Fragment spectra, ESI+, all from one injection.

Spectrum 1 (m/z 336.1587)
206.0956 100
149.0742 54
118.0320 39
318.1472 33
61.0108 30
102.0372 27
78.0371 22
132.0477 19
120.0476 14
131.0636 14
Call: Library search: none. Candidate ion formulas, none certain: C13H26N3O5S+, score 0.65. The first would be C13H25N3O5S as [M+H]+. Under C13H26N3O5S+: fragment formulas: 318.1472 C13H24N3O4S+, 206.0956 C7H16N3O2S+, 149.0742 C5H13N2OS+, 132.0477 C5H10NOS+, 131.0636 C5H11N2S+, 120.0476 C4H10NOS+, 118.0320 C4H8NOS+, 102.0372 C4H8NS+, 78.0371 C2H8NS+, 61.0108 C2H5S+. Mass differences fit H2O to 318.1472. Retention time: 3.5 min.

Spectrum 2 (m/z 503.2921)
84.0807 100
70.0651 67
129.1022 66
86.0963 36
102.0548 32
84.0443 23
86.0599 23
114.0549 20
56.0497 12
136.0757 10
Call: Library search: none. Candidate ion formulas, none certain: C28H43N2O4S+, score 0.09. Low-mass fragments fit 136.0757 C8H10NO+, 129.1022 C6H13N2O+, 114.0549 C5H8NO2+, 102.0548 C4H8NO2+, 86.0963 C5H12N+, 86.0599 C4H8NO+, 84.0807 C5H10N+, 84.0443 C4H6NO+, 70.0651 C4H8N+, 56.0497 C3H6N+. Retention time: 3.6 min.

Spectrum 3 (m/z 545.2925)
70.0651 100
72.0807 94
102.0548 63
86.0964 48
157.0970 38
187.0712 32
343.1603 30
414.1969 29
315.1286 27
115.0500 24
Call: Likely formula C23H40N6O9 ([M+H]+, ion C23H41N6O9+). Confidence 0.70. Retention time: 3.6 min.
Peak formulas, by exact mass: 414.1969 C17H28N5O7+ | 343.1603 C14H23N4O6+ | 315.1286 C12H19N4O6+ | 187.0712 C7H11N2O4+ | 157.0970 C7H13N2O2+ | 115.0500 C4H7N2O2+ | 102.0548 C4H8NO2+ | 86.0964 C5H12N+ | 72.0807 C4H10N+ | 70.0651 C4H8N+

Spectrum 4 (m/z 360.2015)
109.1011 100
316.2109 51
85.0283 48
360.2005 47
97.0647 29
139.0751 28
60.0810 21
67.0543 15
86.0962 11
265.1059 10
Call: Tentatively the lipid CAR 10:2;O3 (C17H29NO7, [M+H]+). Confidence 0.59. Retention time: 3.6 min.
Peak formulas, by exact mass: 360.2005 C17H30NO7+ (precursor) | 316.2109 C16H30NO5+ (CO2 lost) | 265.1059 C14H17O5+ (C3H13NO2 lost) | 139.0751 C8H11O2+ | 109.1011 C8H13+ | 97.0647 C6H9O+ | 86.0962 C5H12N+ | 85.0283 C4H5O2+ | 67.0543 C5H7+ | 60.0810 C3H10N+

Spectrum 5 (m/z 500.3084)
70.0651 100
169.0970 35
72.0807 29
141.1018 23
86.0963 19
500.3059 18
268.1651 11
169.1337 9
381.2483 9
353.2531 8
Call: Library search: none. Formula: undetermined. Low-mass fragments fit 169.1337 C9H17N2O+, 169.0970 C8H13N2O2+, 141.1018 C7H13N2O+, 86.0963 C5H12N+, 72.0807 C4H10N+, 70.0651 C4H8N+. Retention time: 3.7 min.

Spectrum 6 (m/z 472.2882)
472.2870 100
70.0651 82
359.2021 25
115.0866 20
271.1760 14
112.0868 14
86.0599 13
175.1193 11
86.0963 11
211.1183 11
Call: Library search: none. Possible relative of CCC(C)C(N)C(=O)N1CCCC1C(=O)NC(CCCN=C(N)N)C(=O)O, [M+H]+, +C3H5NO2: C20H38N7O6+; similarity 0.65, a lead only. Formula: undetermined. Low-mass fragments fit 115.0866 C5H11N2O+, 112.0868 C5H10N3+, 86.0963 C5H12N+, 86.0599 C4H8NO+, 70.0651 C4H8N+. Retention time: 3.7 min.

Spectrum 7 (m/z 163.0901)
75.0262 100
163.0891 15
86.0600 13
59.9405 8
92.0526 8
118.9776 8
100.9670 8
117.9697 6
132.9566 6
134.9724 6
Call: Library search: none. Candidate ion formulas, none certain: C6H15N2OS+, score 0.26. Low-mass fragments fit 86.0600 C4H8NO+. Retention time: 3.8 min.

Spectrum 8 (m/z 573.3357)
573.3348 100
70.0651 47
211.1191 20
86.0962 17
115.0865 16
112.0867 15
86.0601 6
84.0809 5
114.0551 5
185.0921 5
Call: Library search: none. Formula: undetermined. Low-mass fragments fit 115.0865 C5H11N2O+, 114.0551 C5H8NO2+, 112.0867 C5H10N3+, 86.0962 C5H12N+, 86.0601 C4H8NO+, 84.0809 C5H10N+, 70.0651 C4H8N+. Retention time: 3.8 min.

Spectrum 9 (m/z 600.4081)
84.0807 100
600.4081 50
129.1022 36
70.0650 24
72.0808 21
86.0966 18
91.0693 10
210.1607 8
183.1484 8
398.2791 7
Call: Likely formula C28H53N7O7 ([M+H]+, ion C28H54N7O7+). Confidence 0.80. Retention time: 3.8 min.
Peak formulas, by exact mass: 600.4081 C28H54N7O7+ (precursor) | 210.1607 C11H20N3O+ | 183.1484 C10H19N2O+ | 129.1022 C6H13N2O+ | 86.0966 C5H12N+ | 84.0807 C5H10N+ | 72.0808 C4H10N+ | 70.0650 C4H8N+

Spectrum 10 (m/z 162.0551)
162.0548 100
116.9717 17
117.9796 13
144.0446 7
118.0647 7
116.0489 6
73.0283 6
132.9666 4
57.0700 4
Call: Ion formula probably C9H8NO2+. Retention time: 3.9 min.

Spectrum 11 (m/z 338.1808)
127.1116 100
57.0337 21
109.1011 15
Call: Likely formula C14H24O8 ([M+NH4]+, ion C14H28NO8+). Confidence 0.88. Retention time: 3.9 min.
Peak formulas, by exact mass: 127.1116 C8H15O+ | 109.1011 C8H13+ | 57.0337 C3H5O+

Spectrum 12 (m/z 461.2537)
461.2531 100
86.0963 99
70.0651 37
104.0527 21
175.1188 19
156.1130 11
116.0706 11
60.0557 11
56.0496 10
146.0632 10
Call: Likely formula C19H36N6O5S ([M+H]+, ion C19H37N6O5S+). Class: Polypeptides. Confidence 0.84. Retention time: 3.9 min.
Peak formulas, by exact mass: 461.2531 C19H37N6O5S+ (precursor) | 175.1188 C6H15N4O2+ | 156.1130 C7H14N3O+ | 146.0632 C6H12NOS+ | 116.0706 C5H10NO2+ | 104.0527 C4H10NS+ | 86.0963 C5H12N+ | 70.0651 C4H8N+ | 56.0496 C3H6N+

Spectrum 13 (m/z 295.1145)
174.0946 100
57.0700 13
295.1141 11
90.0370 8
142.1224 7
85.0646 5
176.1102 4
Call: Ion formula probably C13H20NaO6+. This ion alone may not settle the call. Much of the strong signal is not assigned to this ion. Retention time: 3.9 min.

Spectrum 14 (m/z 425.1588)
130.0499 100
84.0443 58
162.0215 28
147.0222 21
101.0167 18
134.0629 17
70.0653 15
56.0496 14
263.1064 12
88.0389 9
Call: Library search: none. Candidate ion formulas, none certain: C16H29N2O9S+, score 0.20. Mass differences fit C6H10O5 to 263.1064. Low-mass fragments fit 130.0499 C5H8NO3+, 88.0389 C3H6NO2+, 84.0443 C4H6NO+, 70.0653 C4H8N+, 56.0496 C3H6N+. Retention time: 3.9 min.

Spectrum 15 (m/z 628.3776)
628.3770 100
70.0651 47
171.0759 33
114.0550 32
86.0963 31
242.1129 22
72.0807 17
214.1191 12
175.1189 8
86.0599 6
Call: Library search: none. Formula: undetermined. Low-mass fragments fit 171.0759 C7H11N2O3+, 114.0550 C5H8NO2+, 86.0963 C5H12N+, 86.0599 C4H8NO+, 72.0807 C4H10N+, 70.0651 C4H8N+. Retention time: 3.9 min.

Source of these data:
Source: Mus musculus
Instrument: Q Exactive
Study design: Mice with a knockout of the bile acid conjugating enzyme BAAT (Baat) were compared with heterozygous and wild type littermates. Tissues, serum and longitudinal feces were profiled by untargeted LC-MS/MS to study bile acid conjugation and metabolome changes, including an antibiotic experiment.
Genotype: wild type
Material: kidney
Extract: 70% methanol
Study: BAAT knockout mouse metabolome
